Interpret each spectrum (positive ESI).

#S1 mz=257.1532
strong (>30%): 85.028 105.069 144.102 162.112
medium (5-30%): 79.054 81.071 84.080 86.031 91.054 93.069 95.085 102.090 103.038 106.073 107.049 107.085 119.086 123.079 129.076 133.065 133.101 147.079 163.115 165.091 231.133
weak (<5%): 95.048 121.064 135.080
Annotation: Fragments with one fitting formula: 165.091 C10H13O2+, 133.101 C10H13+, 119.086 C9H11+, 107.085 C8H11+, 107.049 C7H7O+, 105.069 C8H9+, 95.085 C7H11+, 93.069 C7H9+, 91.054 C7H7+, 85.028 C4H5O2+, 79.054 C6H7+. No confident formula. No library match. Retention time: 4.5 min.

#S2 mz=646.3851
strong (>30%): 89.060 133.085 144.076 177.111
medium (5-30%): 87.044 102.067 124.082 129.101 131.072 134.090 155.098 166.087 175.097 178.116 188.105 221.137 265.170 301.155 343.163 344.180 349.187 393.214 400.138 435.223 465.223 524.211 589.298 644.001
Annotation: Fragments with one fitting formula: 144.076 C5H10N3O2+, 89.060 C4H9O2+, 87.044 C4H7O2+. No confident formula. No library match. Retention time: 4.2 min.

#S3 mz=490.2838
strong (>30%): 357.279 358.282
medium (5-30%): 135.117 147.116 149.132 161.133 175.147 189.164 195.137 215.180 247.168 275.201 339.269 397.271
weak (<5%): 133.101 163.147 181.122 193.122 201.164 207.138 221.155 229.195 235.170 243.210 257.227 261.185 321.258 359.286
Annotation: Ion formula C24H44NO7S+; adduct and structure open. Retention time: 5.1 min.

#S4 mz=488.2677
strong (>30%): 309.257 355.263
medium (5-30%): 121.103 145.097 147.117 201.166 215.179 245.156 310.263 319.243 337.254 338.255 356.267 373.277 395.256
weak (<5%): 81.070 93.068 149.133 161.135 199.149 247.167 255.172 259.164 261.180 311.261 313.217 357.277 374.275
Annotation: C24H42NO7S+; most likely C24H38O7S as [M+NH4]+. No structure assigned. Retention time: 4.9 min.

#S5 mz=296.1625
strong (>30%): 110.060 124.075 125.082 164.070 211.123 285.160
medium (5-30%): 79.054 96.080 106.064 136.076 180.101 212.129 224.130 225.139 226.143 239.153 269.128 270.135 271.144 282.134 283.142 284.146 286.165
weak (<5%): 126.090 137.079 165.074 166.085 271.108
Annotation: Fragments with one fitting formula: 136.076 C8H10NO+, 125.082 C5H9N4+, 110.060 C6H8NO+, 96.080 C6H10N+, 79.054 C6H7+. No confident formula. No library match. Retention time: 4.1 min.

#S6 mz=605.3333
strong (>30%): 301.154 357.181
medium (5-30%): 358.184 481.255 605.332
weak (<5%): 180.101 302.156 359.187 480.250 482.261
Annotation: C34H45N4O6+; most likely C34H44N4O6 as [M+H]+. No structure assigned. Estimated probability 0.76. Retention time: 4.4 min.
Ranked candidates for C34H44N4O6 [M+H]+: C=CC1=C(C)C(Cc2[nH]c(CC3N=C(CC4NC(=O)C(C)C4=CC)C(C)=C3CCC(=O)O)c(CCC(=O)OC)c2C)NC1=O 14%; none of these 86%
Annotated peaks: 301.154 C17H21N2O3+; 357.181 C20H25N2O4+; 605.332 C34H45N4O6+ precursor

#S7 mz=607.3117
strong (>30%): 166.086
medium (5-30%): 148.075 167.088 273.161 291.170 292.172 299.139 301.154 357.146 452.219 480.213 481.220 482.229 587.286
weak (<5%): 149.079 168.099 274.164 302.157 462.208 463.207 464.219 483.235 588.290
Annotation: Tentative composition C33H43N4O7+. Estimated probability 0.88. Retention time: 4.7 min.
Annotated peaks: 148.075 C9H10NO+; 166.086 C9H12NO2+; 291.170 C16H23N2O3+; 299.139 C17H19N2O3+; 301.154 C17H21N2O3+; 480.213 C26H30N3O6+; 481.220 C28H33O7+; 482.229 C26H32N3O6+

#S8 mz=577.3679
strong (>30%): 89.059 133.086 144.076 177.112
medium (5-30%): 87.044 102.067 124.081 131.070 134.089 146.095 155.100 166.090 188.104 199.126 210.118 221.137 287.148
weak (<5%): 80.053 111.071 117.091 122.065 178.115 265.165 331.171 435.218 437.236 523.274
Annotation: Fragments with one fitting formula: 144.076 C5H10N3O2+, 133.086 C6H13O3+, 131.070 C6H11O3+, 89.059 C4H9O2+, 87.044 C4H7O2+. No confident formula. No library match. Retention time: 4.0 min.

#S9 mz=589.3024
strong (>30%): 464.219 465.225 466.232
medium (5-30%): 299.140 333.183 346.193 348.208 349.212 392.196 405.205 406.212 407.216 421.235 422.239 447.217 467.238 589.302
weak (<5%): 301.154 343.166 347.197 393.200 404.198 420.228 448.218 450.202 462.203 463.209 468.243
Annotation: C33H41N4O6+; most likely C33H40N4O6 as [M+H]+. No structure assigned. Estimated probability 0.87. Retention time: 4.6 min.
Ranked candidates for C33H40N4O6 [M+H]+: CC=C1C(=CC2=NC(=Cc3[nH]c(CC4NC(=O)C(CC)=C4C)c(C)c3CCC(=O)O)C(CCC(=O)O)=C2C)NC(=O)C1C (in silico) 13%; none of these 87%
Annotated peaks: 299.140 C17H19N2O3+; 301.154 C17H21N2O3+; 346.193 C24H26O2+•; 392.196 C23H26N3O3+; 405.205 C26H29O4+; 406.212 C24H28N3O3+; 421.235 C27H33O4+; 447.217 C28H31O5+; 462.203 C26H28N3O5+; 466.232 C26H32N3O5+; 589.302 C33H41N4O6+ precursor

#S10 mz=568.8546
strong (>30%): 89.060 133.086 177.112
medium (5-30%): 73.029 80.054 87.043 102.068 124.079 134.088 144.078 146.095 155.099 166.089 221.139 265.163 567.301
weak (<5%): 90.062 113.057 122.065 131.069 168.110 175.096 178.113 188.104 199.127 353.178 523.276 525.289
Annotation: Fragments with one fitting formula: 133.086 C6H13O3+, 89.060 C4H9O2+, 73.029 C3H5O2+. No confident formula. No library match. Retention time: 4.0 min.

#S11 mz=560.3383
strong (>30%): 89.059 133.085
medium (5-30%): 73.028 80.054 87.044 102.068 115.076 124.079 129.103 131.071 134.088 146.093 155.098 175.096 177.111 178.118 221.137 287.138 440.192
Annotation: Fragments with one fitting formula: 115.076 C6H11O2+, 89.059 C4H9O2+, 87.044 C4H7O2+, 73.028 C3H5O2+. No confident formula. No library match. Retention time: 4.0 min.

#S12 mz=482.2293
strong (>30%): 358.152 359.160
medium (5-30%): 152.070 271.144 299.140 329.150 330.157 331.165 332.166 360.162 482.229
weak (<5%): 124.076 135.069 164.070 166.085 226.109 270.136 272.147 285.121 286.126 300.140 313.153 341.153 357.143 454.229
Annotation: C26H32N3O6+; most likely C26H31N3O6 as [M+H]+. No structure assigned. Estimated probability 0.78. Retention time: 4.4 min.
Annotated peaks: 152.070 C8H10NO2+; 271.144 C16H19N2O2+; 299.140 C20H17N3+•; 329.150 C18H21N2O4+; 330.157 C18H22N2O4+•; 331.165 C18H23N2O4+; 357.143 C19H21N2O5+; 358.152 C19H22N2O5+•; 359.160 C19H23N2O5+; 482.229 C26H32N3O6+ precursor

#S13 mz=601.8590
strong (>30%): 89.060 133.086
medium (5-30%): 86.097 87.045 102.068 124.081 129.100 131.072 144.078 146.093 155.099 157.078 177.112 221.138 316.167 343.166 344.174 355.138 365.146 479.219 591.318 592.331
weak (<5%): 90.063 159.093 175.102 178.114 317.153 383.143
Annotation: Fragments with one fitting formula: 133.086 C6H13O3+, 89.060 C4H9O2+. No confident formula. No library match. Retention time: 4.1 min.

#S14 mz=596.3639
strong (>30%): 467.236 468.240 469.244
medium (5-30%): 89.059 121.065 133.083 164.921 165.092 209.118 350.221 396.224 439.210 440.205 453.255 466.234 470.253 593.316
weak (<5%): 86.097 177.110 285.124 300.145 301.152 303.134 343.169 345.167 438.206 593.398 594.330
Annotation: Ion formula C28H54NO12+; adduct and structure open. This scan alone may not settle the call. Retention time: 4.5 min.

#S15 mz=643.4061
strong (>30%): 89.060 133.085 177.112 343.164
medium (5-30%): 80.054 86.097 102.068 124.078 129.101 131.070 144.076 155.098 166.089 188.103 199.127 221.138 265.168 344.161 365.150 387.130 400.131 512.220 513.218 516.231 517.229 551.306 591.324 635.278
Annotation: Fragments with one fitting formula: 144.076 C5H10N3O2+, 131.070 C6H11O3+, 89.060 C4H9O2+, 86.097 C5H12N+. No confident formula. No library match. Retention time: 4.1 min.

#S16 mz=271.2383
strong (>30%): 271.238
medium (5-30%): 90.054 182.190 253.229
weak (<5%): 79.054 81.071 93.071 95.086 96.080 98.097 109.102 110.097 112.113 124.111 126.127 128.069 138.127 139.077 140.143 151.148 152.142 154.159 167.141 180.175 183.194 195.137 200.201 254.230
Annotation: Tentative composition C15H31N2O2+. This scan alone may not settle the call. Estimated probability 0.72. Retention time: 4.9 min.
Annotated peaks: 79.054 C6H7+; 90.054 C3H8NO2+; 95.086 C7H11+; 96.080 C6H10N+; 110.097 C7H12N+; 124.111 C8H14N+; 126.127 C8H16N+; 138.127 C9H16N+; 140.143 C9H18N+; 151.148 C11H19+; 154.159 C10H20N+; 182.190 C12H24N+; 200.201 C12H26NO+; 271.238 C15H31N2O2+ precursor

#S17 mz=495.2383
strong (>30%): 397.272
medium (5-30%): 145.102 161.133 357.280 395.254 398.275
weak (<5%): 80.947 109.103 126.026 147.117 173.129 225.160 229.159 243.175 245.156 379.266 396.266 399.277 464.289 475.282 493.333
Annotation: Likely Ursodeoxycholic acid 3-sulfate, CC(CCC(=O)O)C1CCC2C3C(O)CC4CC(OS(=O)(=O)O)CCC4(C)C3CCC12C or a close isomer (C24H40O7S, [M+Na]+). Likely class: Steroids and steroid derivatives. Estimated probability 0.76. Retention time: 4.9 min.
Ranked candidates for C24H40O7S [M+Na]+: CC(CCC(=O)O)C1CCC2C3CCC4CC(OS(=O)(=O)O)CCC4(C)C3CC(O)C12C 10%; deoxycholic acid 12-sulfate, CC(CCC(=O)O)C1CCC2C3CCC4CC(O)CCC4(C)C3CC(OS(=O)(=O)O)C12C 5%; Ursodeoxycholic acid 3-sulfate, CC(CCC(=O)O)C1CCC2C3C(O)CC4CC(OS(=O)(=O)O)CCC4(C)C3CCC12C 4%; none of these 81%
Annotated peaks: 145.102 C11H13+; 161.133 C12H17+; 397.272 C24H38NaO3+

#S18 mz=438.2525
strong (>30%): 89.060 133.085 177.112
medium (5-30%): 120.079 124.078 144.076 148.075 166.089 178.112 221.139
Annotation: Fragments with one fitting formula: 144.076 C5H10N3O2+, 89.060 C4H9O2+. No confident formula. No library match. Retention time: 4.1 min.

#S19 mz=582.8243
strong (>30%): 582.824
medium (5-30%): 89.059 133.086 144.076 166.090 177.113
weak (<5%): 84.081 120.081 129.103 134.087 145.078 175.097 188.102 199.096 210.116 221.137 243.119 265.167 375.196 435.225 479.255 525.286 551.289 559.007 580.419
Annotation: Fragments with one fitting formula: 133.086 C6H13O3+, 89.059 C4H9O2+, 84.081 C5H10N+. No confident formula. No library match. Retention time: 4.0 min.

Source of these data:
Organism: Homo sapiens
Acquired on: maXis
Study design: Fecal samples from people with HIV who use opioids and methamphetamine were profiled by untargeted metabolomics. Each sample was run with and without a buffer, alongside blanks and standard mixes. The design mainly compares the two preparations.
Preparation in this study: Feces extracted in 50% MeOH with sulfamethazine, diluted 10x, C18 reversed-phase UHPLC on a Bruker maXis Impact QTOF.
Sample metadata: treatment: with buffer; extract: 50% methanol; method: C18 RP-UHPLC, Bruker maXis Impact; material: feces; clinical group: HIV infection with opioid and methamphetamine addiction
Study: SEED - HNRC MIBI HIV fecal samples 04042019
Keywords: CMI, SEED, HIV, fecal, Human
